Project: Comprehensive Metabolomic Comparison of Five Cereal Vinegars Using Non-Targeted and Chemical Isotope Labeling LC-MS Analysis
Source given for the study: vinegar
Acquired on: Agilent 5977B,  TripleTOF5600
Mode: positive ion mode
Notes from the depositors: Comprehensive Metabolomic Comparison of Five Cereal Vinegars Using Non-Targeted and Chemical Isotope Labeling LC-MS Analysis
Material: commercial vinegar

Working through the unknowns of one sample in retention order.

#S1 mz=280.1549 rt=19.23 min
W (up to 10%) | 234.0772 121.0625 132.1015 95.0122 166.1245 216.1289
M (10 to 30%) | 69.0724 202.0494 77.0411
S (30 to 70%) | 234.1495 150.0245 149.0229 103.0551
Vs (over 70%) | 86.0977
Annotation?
Ion formula probably C15H22NO4+.

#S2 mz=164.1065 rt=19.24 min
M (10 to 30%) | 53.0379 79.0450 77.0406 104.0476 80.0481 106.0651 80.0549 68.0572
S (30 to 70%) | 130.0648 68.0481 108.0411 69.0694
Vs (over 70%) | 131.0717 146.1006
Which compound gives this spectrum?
Ion formula C10H14NO+; adduct and structure open. Possibly formed in the source.

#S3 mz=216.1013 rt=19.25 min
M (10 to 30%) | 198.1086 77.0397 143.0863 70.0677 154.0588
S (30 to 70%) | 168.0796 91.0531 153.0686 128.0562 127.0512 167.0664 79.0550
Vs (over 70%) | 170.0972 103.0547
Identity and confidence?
[M+H]+ of C13H13NO2; best candidate, uncertain: 3-phenyl-2-pyrrolylpropanoic acid, O=C(O)C(Cc1ccccc1)n1cccc1.

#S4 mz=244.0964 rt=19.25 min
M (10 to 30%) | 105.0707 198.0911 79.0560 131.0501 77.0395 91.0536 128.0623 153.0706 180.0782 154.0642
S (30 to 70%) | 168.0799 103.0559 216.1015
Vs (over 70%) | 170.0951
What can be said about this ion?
C14H14NO3+; most likely C14H13NO3 as [M+H]+. No structure assigned.
Structure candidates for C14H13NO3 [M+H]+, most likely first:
2-(2-formylpyrrol-1-yl)-3-phenylpropanoic acid, O=Cc1cccn1C(Cc1ccccc1)C(=O)O: 49%
not listed: 51%
Peak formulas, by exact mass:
77.0395 C6H5+ (C8H9NO3 lost)
91.0536 C7H7+ (C7H7NO3 lost)
105.0707 C8H9+ (C6H5NO3 lost)
128.0623 C10H8+•
131.0501 C9H7O+ (C5H7NO2 lost)
153.0706 C12H9+ (C2H5NO3 lost)
154.0642 C11H8N+ (C3H6O3 lost)
168.0799 C12H10N+ (C2H4O3 lost)
180.0782 C10H12O3+•
198.0911 C13H12NO+ (CH2O2 lost)
216.1015 C13H14NO2+ (CO lost)

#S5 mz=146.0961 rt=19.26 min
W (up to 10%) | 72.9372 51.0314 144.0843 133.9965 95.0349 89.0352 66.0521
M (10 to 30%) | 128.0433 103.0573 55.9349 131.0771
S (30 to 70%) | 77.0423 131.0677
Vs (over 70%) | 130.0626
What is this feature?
Ion formula probably C10H12N+. Some main peaks are unassigned, so the spectrum may be mixed.

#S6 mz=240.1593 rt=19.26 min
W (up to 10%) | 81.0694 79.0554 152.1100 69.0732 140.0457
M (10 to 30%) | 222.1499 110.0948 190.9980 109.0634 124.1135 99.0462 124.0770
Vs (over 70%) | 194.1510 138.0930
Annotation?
Neutral losses: H2O to 222.1499. Low-mass fragments fit 81.0694 C6H9+, 79.0554 C6H7+. No formula scored well. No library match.

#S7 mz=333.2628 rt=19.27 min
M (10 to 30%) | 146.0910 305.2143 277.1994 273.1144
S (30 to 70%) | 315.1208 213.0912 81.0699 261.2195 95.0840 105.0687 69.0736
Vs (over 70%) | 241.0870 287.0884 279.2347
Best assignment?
Low-mass fragments fit 81.0699 C6H9+. No formula scored well. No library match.

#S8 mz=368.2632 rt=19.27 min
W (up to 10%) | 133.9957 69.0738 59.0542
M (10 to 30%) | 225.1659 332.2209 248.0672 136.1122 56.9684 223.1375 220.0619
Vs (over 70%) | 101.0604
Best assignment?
Low-mass fragments fit 136.1122 C9H14N+, 101.0604 C5H9O2+. Candidate ion formulas, none certain: C17H38NO7+, score 0.24. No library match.

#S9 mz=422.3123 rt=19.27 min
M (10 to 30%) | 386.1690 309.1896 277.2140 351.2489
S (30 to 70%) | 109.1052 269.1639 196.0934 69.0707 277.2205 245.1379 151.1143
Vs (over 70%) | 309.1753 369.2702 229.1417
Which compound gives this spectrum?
Low-mass fragments fit 69.0707 C5H9+. No formula scored well. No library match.

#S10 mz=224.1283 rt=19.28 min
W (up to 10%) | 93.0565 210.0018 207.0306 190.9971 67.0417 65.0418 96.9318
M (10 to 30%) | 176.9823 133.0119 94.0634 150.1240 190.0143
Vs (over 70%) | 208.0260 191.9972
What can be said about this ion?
Ion formula probably C12H18NO3+. Some main peaks are unassigned, so the spectrum may be mixed.

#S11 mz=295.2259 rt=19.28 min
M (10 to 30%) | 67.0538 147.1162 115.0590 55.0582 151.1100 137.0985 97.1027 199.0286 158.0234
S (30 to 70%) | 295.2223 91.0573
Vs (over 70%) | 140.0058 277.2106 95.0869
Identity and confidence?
Low-mass fragments fit 67.0538 C5H7+. No formula scored well. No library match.

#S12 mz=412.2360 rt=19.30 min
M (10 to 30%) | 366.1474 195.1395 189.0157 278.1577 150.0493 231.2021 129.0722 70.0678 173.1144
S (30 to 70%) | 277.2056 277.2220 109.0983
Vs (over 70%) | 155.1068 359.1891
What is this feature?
No formula scored well. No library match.

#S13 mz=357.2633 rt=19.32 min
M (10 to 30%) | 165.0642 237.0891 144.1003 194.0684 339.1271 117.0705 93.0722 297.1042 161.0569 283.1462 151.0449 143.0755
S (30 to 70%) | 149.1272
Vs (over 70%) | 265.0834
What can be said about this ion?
Low-mass fragments fit 117.0705 C9H9+. No formula scored well. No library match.

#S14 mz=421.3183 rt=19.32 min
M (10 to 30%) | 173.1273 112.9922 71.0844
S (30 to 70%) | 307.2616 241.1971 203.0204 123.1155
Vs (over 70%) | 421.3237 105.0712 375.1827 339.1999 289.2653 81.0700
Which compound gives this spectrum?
Low-mass fragments fit 105.0712 C8H9+, 81.0700 C6H9+. No formula scored well. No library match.

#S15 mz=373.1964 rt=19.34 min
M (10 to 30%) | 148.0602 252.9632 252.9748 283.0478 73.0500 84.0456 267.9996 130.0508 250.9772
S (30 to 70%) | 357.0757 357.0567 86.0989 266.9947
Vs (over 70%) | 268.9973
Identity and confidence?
Low-mass fragments fit 130.0508 C5H8NO3+, 84.0456 C4H6NO+. Possible markers: 84.0456 (glutamate or glutamine fragment). No formula scored well. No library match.

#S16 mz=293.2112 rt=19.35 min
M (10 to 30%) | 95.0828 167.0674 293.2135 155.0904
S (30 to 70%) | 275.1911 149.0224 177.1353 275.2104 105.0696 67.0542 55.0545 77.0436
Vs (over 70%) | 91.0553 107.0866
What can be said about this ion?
Ion formula C18H29O3+; adduct and structure open. Some main peaks are unassigned, so the spectrum may be mixed.

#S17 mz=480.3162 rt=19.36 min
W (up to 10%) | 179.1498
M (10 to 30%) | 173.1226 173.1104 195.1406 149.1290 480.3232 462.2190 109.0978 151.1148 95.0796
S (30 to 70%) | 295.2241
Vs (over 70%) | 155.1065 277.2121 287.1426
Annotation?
Ion formula probably C23H46NO9+. The call may need more than this one scan.

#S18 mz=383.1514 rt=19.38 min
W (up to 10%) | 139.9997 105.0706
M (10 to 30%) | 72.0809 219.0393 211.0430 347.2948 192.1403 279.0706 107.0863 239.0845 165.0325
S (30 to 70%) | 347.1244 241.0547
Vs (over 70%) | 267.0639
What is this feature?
Low-mass fragments fit 107.0863 C8H11+, 105.0706 C8H9+, 72.0809 C4H10N+. No formula scored well. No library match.

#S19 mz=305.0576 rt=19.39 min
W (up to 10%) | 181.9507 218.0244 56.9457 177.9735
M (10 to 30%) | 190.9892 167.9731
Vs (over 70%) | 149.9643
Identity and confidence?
Likely inorganic or metal-containing ion.

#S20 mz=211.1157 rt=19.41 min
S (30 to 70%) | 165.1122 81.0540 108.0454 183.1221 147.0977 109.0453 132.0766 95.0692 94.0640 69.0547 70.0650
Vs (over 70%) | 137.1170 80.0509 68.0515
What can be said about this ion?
Ion formula C11H16NO3+; adduct and structure open. The selected precursor is its M+1 isotope peak.

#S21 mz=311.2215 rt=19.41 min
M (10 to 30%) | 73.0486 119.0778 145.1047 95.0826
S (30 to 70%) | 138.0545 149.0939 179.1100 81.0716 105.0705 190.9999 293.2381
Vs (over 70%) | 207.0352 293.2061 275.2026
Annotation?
C18H31O4+; most likely C18H30O4 as [M+H]+. No structure assigned. Some main peaks are unassigned, so the spectrum may be mixed.

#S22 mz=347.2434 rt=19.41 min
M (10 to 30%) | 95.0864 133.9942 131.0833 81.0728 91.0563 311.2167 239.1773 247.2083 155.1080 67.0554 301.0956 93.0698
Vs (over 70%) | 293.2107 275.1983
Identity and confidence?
Ion formula probably C18H35O6+. Another ion of the same compound would help confirm this.

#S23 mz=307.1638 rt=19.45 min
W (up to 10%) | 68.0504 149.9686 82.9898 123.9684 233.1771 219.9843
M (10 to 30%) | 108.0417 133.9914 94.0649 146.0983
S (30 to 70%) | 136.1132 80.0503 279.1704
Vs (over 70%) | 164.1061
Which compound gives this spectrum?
Neutral losses: CO to 279.1704. Low-mass fragments fit 136.1132 C9H14N+, 94.0649 C6H8N+, 80.0503 C5H6N+, 68.0504 C4H6N+. No formula scored well. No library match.

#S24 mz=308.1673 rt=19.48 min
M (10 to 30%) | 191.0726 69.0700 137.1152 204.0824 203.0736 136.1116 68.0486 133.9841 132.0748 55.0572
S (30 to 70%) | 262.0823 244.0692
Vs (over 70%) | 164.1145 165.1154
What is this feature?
Low-mass fragments fit 69.0700 C5H9+. No formula scored well. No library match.

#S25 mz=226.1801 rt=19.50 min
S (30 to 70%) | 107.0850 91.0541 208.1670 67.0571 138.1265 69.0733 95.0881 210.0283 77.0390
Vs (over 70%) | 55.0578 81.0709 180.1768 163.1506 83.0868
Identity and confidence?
Ion formula C13H24NO2+; adduct and structure open.

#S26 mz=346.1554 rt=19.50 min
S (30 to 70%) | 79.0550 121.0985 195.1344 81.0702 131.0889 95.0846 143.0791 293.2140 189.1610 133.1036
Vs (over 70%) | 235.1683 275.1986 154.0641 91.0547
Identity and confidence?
Low-mass fragments fit 91.0547 C7H7+, 81.0702 C6H9+, 79.0550 C6H7+. Possible markers: 91.0547 (benzyl or tropylium). No formula scored well. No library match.

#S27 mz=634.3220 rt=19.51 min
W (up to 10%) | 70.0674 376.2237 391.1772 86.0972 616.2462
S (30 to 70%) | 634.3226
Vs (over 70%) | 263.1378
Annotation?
Ion formula probably C34H44N5O7+.
Peak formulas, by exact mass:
86.0972 C5H12N+
376.2237 C20H30N3O4+
634.3226 C34H44N5O7+ (precursor)

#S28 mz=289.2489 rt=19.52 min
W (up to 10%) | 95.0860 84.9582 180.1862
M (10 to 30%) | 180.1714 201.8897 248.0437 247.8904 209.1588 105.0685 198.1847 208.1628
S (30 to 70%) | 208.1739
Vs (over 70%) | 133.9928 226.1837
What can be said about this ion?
Low-mass fragments fit 95.0860 C7H11+. No formula scored well. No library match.

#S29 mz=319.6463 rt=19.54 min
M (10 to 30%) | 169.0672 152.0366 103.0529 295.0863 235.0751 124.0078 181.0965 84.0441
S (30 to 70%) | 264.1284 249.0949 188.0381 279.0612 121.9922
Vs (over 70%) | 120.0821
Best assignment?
Low-mass fragments fit 84.0441 C4H6NO+. Possible markers: 84.0441 (glutamate or glutamine fragment). No formula scored well. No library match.
